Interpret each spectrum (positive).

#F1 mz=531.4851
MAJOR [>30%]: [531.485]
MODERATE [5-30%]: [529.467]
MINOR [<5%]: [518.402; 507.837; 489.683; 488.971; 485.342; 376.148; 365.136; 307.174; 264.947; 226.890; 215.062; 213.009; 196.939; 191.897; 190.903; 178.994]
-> Best ion formula, uncertain: C32H64N2NaO2+. This ion alone may not settle the call. RT 581 s.

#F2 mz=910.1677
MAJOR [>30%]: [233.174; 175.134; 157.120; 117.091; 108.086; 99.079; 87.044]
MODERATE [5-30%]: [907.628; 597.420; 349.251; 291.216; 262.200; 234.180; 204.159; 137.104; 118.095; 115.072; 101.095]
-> Small ions: 117.091 C6H13O2+, 87.044 C4H7O2+. No formula scored well. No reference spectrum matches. RT 575 s.

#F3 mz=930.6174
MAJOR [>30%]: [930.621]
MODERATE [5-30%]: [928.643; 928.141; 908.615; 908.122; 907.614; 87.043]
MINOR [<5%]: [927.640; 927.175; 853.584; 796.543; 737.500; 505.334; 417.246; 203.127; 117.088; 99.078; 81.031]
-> Small ions: 87.043 C4H7O2+. No formula scored well. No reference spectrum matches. RT 582 s.

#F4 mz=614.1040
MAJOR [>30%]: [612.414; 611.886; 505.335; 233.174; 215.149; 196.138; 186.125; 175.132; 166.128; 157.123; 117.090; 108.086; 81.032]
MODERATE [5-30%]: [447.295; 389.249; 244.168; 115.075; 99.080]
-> Small ions: 157.123 C9H17O2+. No formula scored well. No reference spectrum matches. RT 573 s.

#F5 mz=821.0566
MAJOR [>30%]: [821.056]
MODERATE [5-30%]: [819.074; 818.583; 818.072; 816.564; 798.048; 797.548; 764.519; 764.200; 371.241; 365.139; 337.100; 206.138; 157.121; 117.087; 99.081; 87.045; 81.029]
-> Small ions: 99.081 C6H11O+, 87.045 C4H7O2+. No formula scored well. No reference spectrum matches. RT 579 s.

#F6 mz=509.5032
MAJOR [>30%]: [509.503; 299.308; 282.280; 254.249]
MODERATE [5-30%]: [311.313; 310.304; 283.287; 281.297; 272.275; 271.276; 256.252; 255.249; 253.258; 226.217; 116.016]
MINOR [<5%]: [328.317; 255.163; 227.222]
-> Tentatively N-[2-(tetradecanoylamino)ethyl]hexadecanamide, CCCCCCCCCCCCCCCC(=O)NCCNC(=O)CCCCCCCCCCCCC or a related isomer (C32H64N2O2, [M+H]+). This scan alone may not settle the call. Estimated probability 0.61. RT 580 s.
Assigned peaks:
- 226.217: C14H28NO+
- 254.249: C16H32NO+
- 282.280: C18H36NO+
- 509.503: C32H65N2O2+ precursor
Candidates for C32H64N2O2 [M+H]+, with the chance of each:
- N-[2-(tetradecanoylamino)ethyl]hexadecanamide, CCCCCCCCCCCCCCCC(=O)NCCNC(=O)CCCCCCCCCCCCC: 0.61
- not listed: 0.39

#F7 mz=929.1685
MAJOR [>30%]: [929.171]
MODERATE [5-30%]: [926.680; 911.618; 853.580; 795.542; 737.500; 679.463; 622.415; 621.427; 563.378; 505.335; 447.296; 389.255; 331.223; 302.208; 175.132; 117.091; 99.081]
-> Small ions: 99.081 C6H11O+. No formula scored well. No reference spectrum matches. RT 571 s.

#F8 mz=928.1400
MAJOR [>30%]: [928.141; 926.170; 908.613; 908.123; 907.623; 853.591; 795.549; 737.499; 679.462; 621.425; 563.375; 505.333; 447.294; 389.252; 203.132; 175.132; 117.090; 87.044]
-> Small ions: 87.044 C4H7O2+. No formula scored well. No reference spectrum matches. RT 579 s.

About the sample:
Organism or sample type: Homo sapiens
MS platform: maXis
Study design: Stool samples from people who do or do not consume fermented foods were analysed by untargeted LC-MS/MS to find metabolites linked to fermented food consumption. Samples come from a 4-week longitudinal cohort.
Run details: material: feces
Project: Danone fermentation study
